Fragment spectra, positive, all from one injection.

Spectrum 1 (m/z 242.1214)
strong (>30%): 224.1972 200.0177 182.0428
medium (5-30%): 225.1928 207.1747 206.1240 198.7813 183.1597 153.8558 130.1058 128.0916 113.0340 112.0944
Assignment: Ion formula probably C12H20NO2S+. This scan alone may not settle the call. Much of the strong signal is not assigned to this ion. Elutes at 1875 s.

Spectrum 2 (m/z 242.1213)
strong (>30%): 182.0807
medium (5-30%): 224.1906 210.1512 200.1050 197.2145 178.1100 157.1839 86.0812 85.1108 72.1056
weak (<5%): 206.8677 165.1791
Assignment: Ion formula probably C12H20NO2S+. This scan alone may not settle the call. Much of the strong signal is not assigned to this ion. Elutes at 1907 s.

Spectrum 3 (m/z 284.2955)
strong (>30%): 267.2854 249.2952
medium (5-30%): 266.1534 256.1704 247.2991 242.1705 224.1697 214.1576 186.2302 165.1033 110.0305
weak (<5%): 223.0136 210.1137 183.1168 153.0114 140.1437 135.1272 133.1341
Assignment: Ion formula probably C18H38NO+. Much of the strong signal is not assigned to this ion. Elutes at 1928 s.

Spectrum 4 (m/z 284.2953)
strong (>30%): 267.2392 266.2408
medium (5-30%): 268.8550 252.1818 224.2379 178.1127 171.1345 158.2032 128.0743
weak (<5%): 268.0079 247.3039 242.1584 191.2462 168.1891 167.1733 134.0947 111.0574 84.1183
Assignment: Ion formula probably C18H38NO+. Much of the strong signal is not assigned to this ion. Elutes at 1853 s.

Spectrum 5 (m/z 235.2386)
strong (>30%): 118.1229 [C6H16NO+]
medium (5-30%): 132.1383 [C7H18NO+]
weak (<5%): 93.0986
Assignment: Ion formula probably C12H31N2O2+. Elutes at 1924 s.

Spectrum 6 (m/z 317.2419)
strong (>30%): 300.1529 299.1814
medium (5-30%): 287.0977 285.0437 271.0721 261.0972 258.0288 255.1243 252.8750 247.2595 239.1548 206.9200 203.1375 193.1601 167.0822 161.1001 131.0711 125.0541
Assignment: No confident formula. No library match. Elutes at 1859 s.

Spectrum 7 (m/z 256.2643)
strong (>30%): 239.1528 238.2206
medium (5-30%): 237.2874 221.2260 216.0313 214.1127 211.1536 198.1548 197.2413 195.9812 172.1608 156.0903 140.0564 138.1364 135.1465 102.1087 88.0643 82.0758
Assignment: Ion formula probably C16H34NO+. This scan alone may not settle the call. Much of the strong signal is not assigned to this ion. Elutes at 1905 s.

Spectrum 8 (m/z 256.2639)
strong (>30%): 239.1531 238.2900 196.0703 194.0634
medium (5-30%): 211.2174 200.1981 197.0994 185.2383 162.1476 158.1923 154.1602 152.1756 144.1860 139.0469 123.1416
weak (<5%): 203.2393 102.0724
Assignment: Ion formula probably C16H34NO+. Much of the strong signal is not assigned to this ion. Elutes at 1883 s.

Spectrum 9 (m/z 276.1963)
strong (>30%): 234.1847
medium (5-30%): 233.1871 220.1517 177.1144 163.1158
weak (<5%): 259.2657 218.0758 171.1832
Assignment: Ion formula probably C17H26NO2+. Elutes at 1894 s.

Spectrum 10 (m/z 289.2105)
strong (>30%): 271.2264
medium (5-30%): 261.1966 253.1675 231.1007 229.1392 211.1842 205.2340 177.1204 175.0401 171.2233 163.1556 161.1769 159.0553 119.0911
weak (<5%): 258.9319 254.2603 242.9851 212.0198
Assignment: Fragments with one fitting formula: 161.1769 C7H21N4+. No confident formula. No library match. Elutes at 1904 s.

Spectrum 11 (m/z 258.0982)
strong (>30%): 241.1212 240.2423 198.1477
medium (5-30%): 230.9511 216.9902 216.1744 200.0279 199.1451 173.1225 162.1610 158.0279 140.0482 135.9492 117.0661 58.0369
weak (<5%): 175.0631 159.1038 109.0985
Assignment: Fragments with one fitting formula: 117.0661 C4H9N2O2+. No confident formula. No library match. Elutes at 1923 s.

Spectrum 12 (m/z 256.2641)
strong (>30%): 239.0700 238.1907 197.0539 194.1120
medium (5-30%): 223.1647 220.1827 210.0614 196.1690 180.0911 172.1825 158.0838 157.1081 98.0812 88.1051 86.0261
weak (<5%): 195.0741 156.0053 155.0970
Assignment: Composition C16H34NO+; not identified further. This scan alone may not settle the call. Much of the strong signal is not assigned to this ion. Elutes at 1862 s.

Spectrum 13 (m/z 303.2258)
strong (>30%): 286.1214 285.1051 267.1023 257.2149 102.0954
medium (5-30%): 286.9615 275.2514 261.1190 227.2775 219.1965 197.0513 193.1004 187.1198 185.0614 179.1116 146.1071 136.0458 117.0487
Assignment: Ion formula probably C13H32N2NaO4+. Another ion of the same compound would help confirm this. Much of the strong signal is not assigned to this ion. Elutes at 1939 s.

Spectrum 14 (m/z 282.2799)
strong (>30%): 282.2798 [C18H36NO+ precursor]
medium (5-30%): 265.2532 [C18H33O+ (loss of NH3)] 247.2427 [C18H31+ (loss of H2O + NH3)] 135.1171 [C10H15+] 128.1071 [C7H14NO+] 114.0916 [C6H12NO+] 111.1170 [C8H15+] 109.1013 [C8H13+] 97.1013 [C7H13+] 95.0856 [C7H11+]
weak (<5%): 163.1488 156.1384 [C9H18NO+] 149.1329 [C11H17+] 142.1229 [C8H16NO+] 125.0964 [C8H13O+] 123.1170 [C9H15+] 121.1014 [C9H13+] 100.0759 [C5H10NO+]
Assignment: A weak lead: FA 18:1 amide, C18H35NO, [M+H]+. Elutes at 1927 s.

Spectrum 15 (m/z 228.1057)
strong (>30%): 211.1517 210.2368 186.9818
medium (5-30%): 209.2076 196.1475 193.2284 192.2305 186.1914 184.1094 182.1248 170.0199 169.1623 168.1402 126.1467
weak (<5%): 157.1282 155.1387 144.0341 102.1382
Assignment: Ion formula probably C11H18NO2S+. This scan alone may not settle the call. Much of the strong signal is not assigned to this ion. Elutes at 1856 s.

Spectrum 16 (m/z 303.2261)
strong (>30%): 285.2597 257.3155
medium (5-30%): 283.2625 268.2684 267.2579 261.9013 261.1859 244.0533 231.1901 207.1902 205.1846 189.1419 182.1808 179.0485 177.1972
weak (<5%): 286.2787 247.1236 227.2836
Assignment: Ion formula probably C13H32N2NaO4+. Another ion of the same compound would help confirm this. Much of the strong signal is not assigned to this ion. Elutes at 1863 s.

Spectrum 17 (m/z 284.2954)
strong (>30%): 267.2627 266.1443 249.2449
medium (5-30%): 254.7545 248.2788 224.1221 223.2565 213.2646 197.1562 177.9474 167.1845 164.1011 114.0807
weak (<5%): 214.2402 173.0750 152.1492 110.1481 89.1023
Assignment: Ion formula probably C18H38NO+. Much of the strong signal is not assigned to this ion. Elutes at 1896 s.

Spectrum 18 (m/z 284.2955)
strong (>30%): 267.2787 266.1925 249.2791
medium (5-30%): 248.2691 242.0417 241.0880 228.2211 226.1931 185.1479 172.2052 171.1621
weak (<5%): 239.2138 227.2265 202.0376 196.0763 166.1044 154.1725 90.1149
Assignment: Ion formula probably C18H38NO+. Much of the strong signal is not assigned to this ion. Elutes at 1875 s.

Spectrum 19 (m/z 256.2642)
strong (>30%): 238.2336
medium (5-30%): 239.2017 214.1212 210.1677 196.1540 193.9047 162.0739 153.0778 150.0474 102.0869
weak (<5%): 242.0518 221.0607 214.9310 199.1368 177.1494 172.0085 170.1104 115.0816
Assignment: Ion formula probably C16H34NO+. This scan alone may not settle the call. Much of the strong signal is not assigned to this ion. Elutes at 1926 s.

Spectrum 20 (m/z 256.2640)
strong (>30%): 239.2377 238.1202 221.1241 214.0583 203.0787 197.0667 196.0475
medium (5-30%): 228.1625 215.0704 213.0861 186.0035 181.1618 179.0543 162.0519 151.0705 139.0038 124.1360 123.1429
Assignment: Composition C16H34NO+; not identified further. Much of the strong signal is not assigned to this ion. Elutes at 1851 s.

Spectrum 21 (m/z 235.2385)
strong (>30%): 118.1229 [C6H16NO+]
medium (5-30%): 132.1389 [C7H18NO+]
weak (<5%): 187.0438 135.0788 113.8569 94.8851
Assignment: Ion formula probably C12H31N2O2+. Elutes at 1892 s.

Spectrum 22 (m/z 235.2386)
strong (>30%): 118.1228 [C6H16NO+]
weak (<5%): 156.0284 132.1390 [C7H18NO+] 120.1148
Assignment: Ion formula probably C12H31N2O2+. This scan alone may not settle the call. Elutes at 1914 s.

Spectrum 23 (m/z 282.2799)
strong (>30%): 282.2800 [C18H36NO+ precursor]
medium (5-30%): 265.2536 [C18H33O+ (loss of NH3)] 247.2429 [C18H31+ (loss of H2O + NH3)] 149.1330 [C11H17+] 135.1171 [C10H15+] 128.1072 [C7H14NO+] 114.0916 [C6H12NO+] 111.1170 [C8H15+] 97.1013 [C7H13+] 95.0858 [C7H11+]
weak (<5%): 156.1386 [C9H18NO+] 142.1231 [C8H16NO+] 139.1121 [C9H15O+] 125.0967 [C8H13O+] 121.1014 [C9H13+] 111.0808 [C7H11O+] 109.1015 [C8H13+] 100.0759 [C5H10NO+]
Assignment: A weak lead: FA 18:1 amide, C18H35NO, [M+H]+. Elutes at 1863 s.

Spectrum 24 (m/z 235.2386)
strong (>30%): 118.1228 [C6H16NO+]
medium (5-30%): 132.1384 [C7H18NO+]
weak (<5%): 167.8686 167.1964 164.8617 154.9672 117.1271 97.9202
Assignment: Ion formula probably C12H31N2O2+. Elutes at 1871 s.

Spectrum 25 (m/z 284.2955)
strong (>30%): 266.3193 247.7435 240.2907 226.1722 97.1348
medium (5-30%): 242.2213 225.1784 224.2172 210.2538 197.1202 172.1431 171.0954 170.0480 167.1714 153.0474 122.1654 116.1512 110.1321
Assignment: Ion formula probably C18H38NO+. Much of the strong signal is not assigned to this ion. Elutes at 1918 s.

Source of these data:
Species: Homo sapiens
MS platform: LTQ Orbitrap Velos
Preparation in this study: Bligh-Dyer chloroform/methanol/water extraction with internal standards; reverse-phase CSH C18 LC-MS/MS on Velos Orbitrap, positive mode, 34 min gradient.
Material: cells
Treatment: mock infection
Strain: HEK293T-ACE2
Data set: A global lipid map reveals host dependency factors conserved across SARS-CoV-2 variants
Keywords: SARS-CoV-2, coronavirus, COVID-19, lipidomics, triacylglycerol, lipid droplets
